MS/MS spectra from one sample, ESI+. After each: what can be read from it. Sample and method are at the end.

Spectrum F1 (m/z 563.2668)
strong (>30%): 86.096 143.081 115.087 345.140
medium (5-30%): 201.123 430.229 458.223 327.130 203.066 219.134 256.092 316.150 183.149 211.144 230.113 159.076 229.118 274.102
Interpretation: Low-mass fragments fit 159.076 C6H11N2O3+, 143.081 C6H11N2O2+, 115.087 C5H11N2O+, 86.096 C5H12N+. Commonly read as 86.096 (leucine or isoleucine immonium), though other structures fit. Ranked ion formulas (unconfirmed): C22H39N6O11+, score 0.30. Retention 0.5 min.

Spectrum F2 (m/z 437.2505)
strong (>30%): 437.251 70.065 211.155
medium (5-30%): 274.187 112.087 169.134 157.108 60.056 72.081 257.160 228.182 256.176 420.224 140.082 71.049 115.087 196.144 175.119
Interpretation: Tentatively Arg-Val-Tyr, CC(C)C(NC(=O)C(N)CCCN=C(N)N)C(=O)NC(Cc1ccc(O)cc1)C(=O)O or a related isomer (C20H32N6O5, [M+H]+). Confidence 0.61. Retention 0.5 min.
Possible structures for C20H32N6O5 [M+H]+ (probability): Arg-Val-Tyr, CC(C)C(NC(=O)C(N)CCCN=C(N)N)C(=O)NC(Cc1ccc(O)cc1)C(=O)O, p=0.61; other, p=0.39
Peaks: 70.065: C4H8N+; 71.049: C4H7O+; 72.081: C4H10N+; 112.087: C5H10N3+; 115.087: C5H11N2O+; 140.082: C6H10N3O+; 157.108: C6H13N4O+; 169.134: C9H17N2O+; 175.119: C6H15N4O2+; 196.144: C10H18N3O+; 211.155: C10H19N4O+; 228.182: C10H22N5O+; 256.176: C11H22N5O2+ (C9H11NO3 lost); 257.160: C11H21N4O3+ (C9H12N2O2 lost); 274.187: C11H24N5O3+ (C9H9NO2 lost); 420.224: C20H30N5O5+ (NH3 lost); 437.251: precursor

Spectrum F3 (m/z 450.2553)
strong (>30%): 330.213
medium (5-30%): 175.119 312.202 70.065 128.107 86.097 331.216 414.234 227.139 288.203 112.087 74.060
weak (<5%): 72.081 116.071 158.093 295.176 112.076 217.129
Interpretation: Likely formula C18H35N5O8 ([M+H]+, ion C18H36N5O8+). Confidence 0.75. Retention 0.6 min.
Peaks: 70.065: C4H8N+; 72.081: C4H10N+; 74.060: C3H8NO+; 86.097: C5H12N+; 112.087: C5H10N3+; 116.071: C5H10NO2+; 128.107: C7H14NO+; 158.093: C6H12N3O2+; 175.119: C6H15N4O2+; 227.139: C11H19N2O3+; 288.203: C12H26N5O3+ (C6H10O5 lost); 295.176: C13H27O7+ (C5H9N5O lost); 330.213: C14H28N5O4+ (C4H8O4 lost); 414.234: C18H32N5O6+ (2 H2O lost)

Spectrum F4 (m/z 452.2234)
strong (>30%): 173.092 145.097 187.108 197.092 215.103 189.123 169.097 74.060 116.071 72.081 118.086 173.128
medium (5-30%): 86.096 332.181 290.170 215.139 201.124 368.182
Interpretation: Neutral losses: C6H10O5 to 290.170. Low-mass fragments fit 173.128 C8H17N2O2+, 173.092 C7H13N2O3+, 169.097 C8H13N2O2+, 145.097 C6H13N2O2+, 118.086 C5H12NO2+, 116.071 C5H10NO2+, 86.096 C5H12N+, 74.060 C3H8NO+, 72.081 C4H10N+. Commonly read as 86.096 (leucine or isoleucine immonium), though other structures fit. Ranked ion formulas (unconfirmed): C18H34N3O10+, score 0.29. Retention 0.6 min.

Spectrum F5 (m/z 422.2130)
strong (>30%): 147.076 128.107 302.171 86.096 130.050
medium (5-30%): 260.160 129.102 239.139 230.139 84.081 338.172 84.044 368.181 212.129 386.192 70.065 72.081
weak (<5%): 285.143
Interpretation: Likely formula C17H31N3O9 ([M+H]+, ion C17H32N3O9+). Confidence 0.85. Retention 0.6 min.
Possible structures for C17H31N3O9 [M+H]+ (probability): CC(C)CC(NC1OC(CO)C(O)C(O)C1O)C(=O)NC(CCC(N)=O)C(=O)O (in silico), p=0.12; other, p=0.88
Peaks: 70.065: C4H8N+; 72.081: C4H10N+; 84.044: C4H6NO+; 84.081: C5H10N+; 86.096: C5H12N+; 128.107: C7H14NO+; 129.102: C6H13N2O+; 130.050: C5H8NO3+; 147.076: C5H11N2O3+; 212.129: C11H18NO3+; 230.139: C11H20NO4+ (C6H12N2O5 lost); 239.139: C12H19N2O3+ (C5H13NO6 lost); 260.160: C11H22N3O4+ (C6H10O5 lost); 285.143: C13H21N2O5+ (C4H11NO4 lost); 302.171: C13H24N3O5+ (C4H8O4 lost); 338.172: C16H24N3O5+ (CH8O4 lost); 368.181: C17H26N3O6+ (3 H2O lost); 386.192: C17H28N3O7+ (2 H2O lost)

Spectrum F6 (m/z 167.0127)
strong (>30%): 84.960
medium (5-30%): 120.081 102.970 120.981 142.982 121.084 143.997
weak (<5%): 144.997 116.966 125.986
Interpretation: Reads as calcium adduct ion (CaC5H7N2O2+). Confidence 0.86. Retention 0.6 min.

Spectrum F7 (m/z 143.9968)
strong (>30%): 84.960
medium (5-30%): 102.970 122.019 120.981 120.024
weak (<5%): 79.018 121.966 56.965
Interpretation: Reads as inorganic or metal-containing ion. Confidence 0.80. Retention 0.7 min.

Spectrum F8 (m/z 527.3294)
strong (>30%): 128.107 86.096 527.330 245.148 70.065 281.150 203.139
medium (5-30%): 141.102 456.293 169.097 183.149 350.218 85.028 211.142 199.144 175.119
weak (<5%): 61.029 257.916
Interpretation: Low-mass fragments fit 169.097 C8H13N2O2+, 128.107 C7H14NO+, 86.096 C5H12N+, 85.028 C4H5O2+, 70.065 C4H8N+. Commonly read as 86.096 (leucine or isoleucine immonium), 70.065 (proline immonium), though other structures fit. Retention 0.8 min.

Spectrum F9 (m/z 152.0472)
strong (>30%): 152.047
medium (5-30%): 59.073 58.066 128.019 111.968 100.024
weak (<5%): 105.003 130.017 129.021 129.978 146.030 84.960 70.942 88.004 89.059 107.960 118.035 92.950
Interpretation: Low-mass fragments fit 89.059 C4H9O2+, 58.066 C3H8N+. Retention 0.8 min.

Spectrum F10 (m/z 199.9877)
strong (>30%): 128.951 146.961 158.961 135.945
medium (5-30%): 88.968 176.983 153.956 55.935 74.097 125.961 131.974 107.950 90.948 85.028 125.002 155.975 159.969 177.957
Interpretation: Reads as inorganic or metal-containing ion. Confidence 0.80. Retention 0.8 min.

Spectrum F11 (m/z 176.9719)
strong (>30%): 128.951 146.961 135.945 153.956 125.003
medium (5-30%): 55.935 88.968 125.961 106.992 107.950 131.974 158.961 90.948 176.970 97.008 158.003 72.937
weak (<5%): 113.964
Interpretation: Reads as inorganic or metal-containing ion. Confidence 0.80. Retention 0.8 min.

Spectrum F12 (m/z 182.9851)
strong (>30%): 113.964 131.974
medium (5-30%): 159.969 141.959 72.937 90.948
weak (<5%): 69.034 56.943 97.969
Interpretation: Reads as inorganic or metal-containing ion. Confidence 0.80. Retention 0.8 min.

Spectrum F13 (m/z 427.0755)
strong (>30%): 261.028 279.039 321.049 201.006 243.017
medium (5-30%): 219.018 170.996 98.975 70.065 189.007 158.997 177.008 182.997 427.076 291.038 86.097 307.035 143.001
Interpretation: Low-mass fragments fit 86.097 C5H12N+, 70.065 C4H8N+. Commonly read as 70.065 (proline immonium), though other structures fit. Retention 0.8 min.

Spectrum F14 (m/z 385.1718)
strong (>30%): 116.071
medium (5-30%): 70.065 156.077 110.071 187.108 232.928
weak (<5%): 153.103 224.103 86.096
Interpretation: Tentative composition C16H26N5O4S+. What was isolated is the M+1 isotope of that ion. Confidence 0.68. Retention 0.9 min.

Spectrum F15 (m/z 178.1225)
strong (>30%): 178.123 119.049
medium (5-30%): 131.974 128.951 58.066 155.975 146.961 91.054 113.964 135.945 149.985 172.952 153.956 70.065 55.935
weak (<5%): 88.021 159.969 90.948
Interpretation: Ion formula C11H16NO+; adduct and structure open. Retention 0.9 min.

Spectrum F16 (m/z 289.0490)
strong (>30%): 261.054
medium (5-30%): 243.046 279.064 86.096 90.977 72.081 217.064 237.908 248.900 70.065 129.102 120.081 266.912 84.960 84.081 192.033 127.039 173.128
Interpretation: Neutral losses: CO to 261.054. Low-mass fragments fit 127.039 C6H7O3+, 120.081 C8H10N+, 86.096 C5H12N+, 84.081 C5H10N+, 72.081 C4H10N+, 70.065 C4H8N+. Commonly read as 86.096 (leucine or isoleucine immonium), though other structures fit. Ranked ion formulas (unconfirmed): C10H13N2O6S+, score 0.45. Retention 0.9 min.

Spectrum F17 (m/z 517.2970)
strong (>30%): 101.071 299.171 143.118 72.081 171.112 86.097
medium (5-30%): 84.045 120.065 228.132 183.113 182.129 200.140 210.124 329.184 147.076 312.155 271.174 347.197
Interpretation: Low-mass fragments fit 147.076 C5H11N2O3+, 143.118 C7H15N2O+, 120.065 C4H10NO3+, 101.071 C4H9N2O+, 86.097 C5H12N+, 84.045 C4H6NO+, 72.081 C4H10N+. Commonly read as 86.097 (leucine or isoleucine immonium), 84.045 (glutamate or glutamine fragment), though other structures fit. Retention 1.0 min.

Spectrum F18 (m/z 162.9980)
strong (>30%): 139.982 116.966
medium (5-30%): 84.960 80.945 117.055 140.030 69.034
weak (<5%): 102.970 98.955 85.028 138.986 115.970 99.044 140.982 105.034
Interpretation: No confident match or formula. Retention 1.0 min.

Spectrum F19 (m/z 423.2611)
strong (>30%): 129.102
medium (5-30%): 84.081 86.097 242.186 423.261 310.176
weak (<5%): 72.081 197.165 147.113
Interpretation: Tentatively Lys-Leu-Tyr, CC(C)CC(NC(=O)C(N)CCCCN)C(=O)NC(Cc1ccc(O)cc1)C(=O)O or a related isomer (C21H34N4O5, [M+H]+). Confidence 0.53. Retention 1.0 min.
Possible structures for C21H34N4O5 [M+H]+ (probability): Lys-Leu-Tyr, CC(C)CC(NC(=O)C(N)CCCCN)C(=O)NC(Cc1ccc(O)cc1)C(=O)O, p=0.24; Lys-Ile-Tyr, CCC(C)C(NC(=O)C(N)CCCCN)C(=O)NC(Cc1ccc(O)cc1)C(=O)O, p=0.13; Leu-Lys-Tyr, CC(C)CC(N)C(=O)NC(CCCCN)C(=O)NC(Cc1ccc(O)cc1)C(=O)O, p=0.11; other, p=0.52
Peaks: 84.081: C5H10N+; 86.097: C5H12N+; 129.102: C6H13N2O+; 242.186: C12H24N3O2+ (C9H11NO3 lost); 310.176: C15H24N3O4+ (C6H11NO lost); 423.261: precursor

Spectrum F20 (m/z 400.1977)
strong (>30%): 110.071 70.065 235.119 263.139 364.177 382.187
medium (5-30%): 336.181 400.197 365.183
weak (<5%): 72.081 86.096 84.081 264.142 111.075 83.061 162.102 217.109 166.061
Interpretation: Likely NC(Cc1cnc[nH]1)C(=O)N1CCCC1C(=O)NC(Cc1ccccc1)C(=O)O or a close isomer (C20H25N5O4, [M+H]+). Class: Polypeptides. Confidence 0.77. Retention 1.1 min.
Possible structures for C20H25N5O4 [M+H]+ (probability): NC(Cc1cnc[nH]1)C(=O)N1CCCC1C(=O)NC(Cc1ccccc1)C(=O)O, p=0.77; other, p=0.23
Peaks: 70.065: C4H8N+; 72.081: C4H10N+; 110.071: C5H8N3+; 235.119: C11H15N4O2+ (C9H11NO2 lost); 263.139: C14H19N2O3+ (C6H7N3O lost); 336.181: C19H22N5O+ (CH2O2 + H2O lost); 364.177: C20H22N5O2+ (2 H2O lost); 382.187: C20H24N5O3+ (H2O lost); 400.197: precursor

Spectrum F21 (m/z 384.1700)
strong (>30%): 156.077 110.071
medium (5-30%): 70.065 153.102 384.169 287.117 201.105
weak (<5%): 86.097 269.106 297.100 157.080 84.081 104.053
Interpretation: Tentatively CSCCC(NC(=O)C1CCCN1)C(=O)NC(Cc1cnc[nH]1)C(=O)O or a related isomer (C16H25N5O4S, [M+H]+). Class: Carboxylic acids and derivatives. Confidence 0.53. Retention 1.1 min.
Possible structures for C16H25N5O4S [M+H]+ (probability): CSCCC(NC(=O)C1CCCN1)C(=O)NC(Cc1cnc[nH]1)C(=O)O, p=0.44; other, p=0.56
Peaks: 70.065: C4H8N+; 86.097: C5H12N+; 110.071: C5H8N3+; 153.102: C8H13N2O+; 156.077: C6H10N3O2+; 201.105: C9H17N2OS+ (C7H9N3O3 lost); 287.117: C11H19N4O3S+ (C5H7NO lost); 384.169: precursor

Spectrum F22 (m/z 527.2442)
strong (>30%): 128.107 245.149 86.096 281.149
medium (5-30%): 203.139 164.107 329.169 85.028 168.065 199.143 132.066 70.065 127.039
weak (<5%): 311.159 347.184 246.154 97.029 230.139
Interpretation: Neutral losses: C12H20O10 to 203.139. Low-mass fragments fit 164.107 C10H14NO+, 132.066 C5H10NO3+, 128.107 C7H14NO+, 127.039 C6H7O3+, 86.096 C5H12N+, 85.028 C4H5O2+, 70.065 C4H8N+. Commonly read as 86.096 (leucine or isoleucine immonium), though other structures fit. Retention 1.1 min.

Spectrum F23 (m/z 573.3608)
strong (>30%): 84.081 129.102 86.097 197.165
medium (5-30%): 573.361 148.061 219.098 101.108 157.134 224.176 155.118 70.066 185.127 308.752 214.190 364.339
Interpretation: Tentative composition C26H49N6O8+. The call may need more than this one scan. Confidence 0.74. Retention 1.2 min.
Possible structures for C26H48N6O8 [M+H]+ (probability): CCC(C)C(NC(=O)C(N)CC(C)C)C(=O)NC(C(=O)NC(C(=O)NC(CCC(N)=O)C(=O)O)C(C)O)C(C)C, p=0.16; other, p=0.84
Peaks: 70.066: C4H8N+; 84.081: C5H10N+; 86.097: C5H12N+; 101.108: C5H13N2+; 129.102: C6H13N2O+; 148.061: C5H10NO4+; 155.118: C8H15N2O+; 157.134: C8H17N2O+; 197.165: C11H21N2O+; 224.176: C12H22N3O+; 573.361: precursor

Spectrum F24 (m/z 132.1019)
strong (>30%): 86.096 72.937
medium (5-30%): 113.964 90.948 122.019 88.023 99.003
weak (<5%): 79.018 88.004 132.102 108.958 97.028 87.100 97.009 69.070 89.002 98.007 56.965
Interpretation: Tentatively Leucine, CC(C)CC(N)C(=O)O or a related isomer (C6H13NO2, [M+H]+). Retention 1.2 min.

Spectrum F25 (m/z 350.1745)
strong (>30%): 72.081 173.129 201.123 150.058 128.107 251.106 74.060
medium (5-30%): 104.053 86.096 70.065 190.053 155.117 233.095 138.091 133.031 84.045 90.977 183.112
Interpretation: Tentatively Val-Thr-Met, CSCCC(NC(=O)C(NC(=O)C(N)C(C)C)C(C)O)C(=O)O or a related isomer (C14H27N3O5S, [M+H]+). Confidence 0.52. Retention 1.2 min.
Possible structures for C14H27N3O5S [M+H]+ (probability): Val-Thr-Met, CSCCC(NC(=O)C(NC(=O)C(N)C(C)C)C(C)O)C(=O)O, p=0.36; other, p=0.64
Peaks: 70.065: C4H8N+; 72.081: C4H10N+; 74.060: C3H8NO+; 84.045: C4H6NO+; 86.096: C5H12N+; 104.053: C4H10NS+; 128.107: C7H14NO+; 133.031: C5H9O2S+; 138.091: C8H12NO+; 150.058: C5H12NO2S+; 155.117: C8H15N2O+ (C6H13NO4S lost); 173.129: C8H17N2O2+ (C6H11NO3S lost); 183.112: C9H15N2O2+ (C5H13NO3S lost); 190.053: C7H12NO3S+ (C7H16N2O2 lost); 201.123: C9H17N2O3+ (C5H11NO2S lost); 233.095: C9H17N2O3S+ (C5H11NO2 lost); 251.106: C9H19N2O4S+ (C5H9NO lost)

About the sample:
Source given for the study: food metagenome
Acquired on: maXis
Sample metadata: material: not entered; method: C18 reverse phase UHPLC, ESI positive, Bruker maXis impact HD
Study: GFOP - Food - Beverage - Data set 1
Keywords: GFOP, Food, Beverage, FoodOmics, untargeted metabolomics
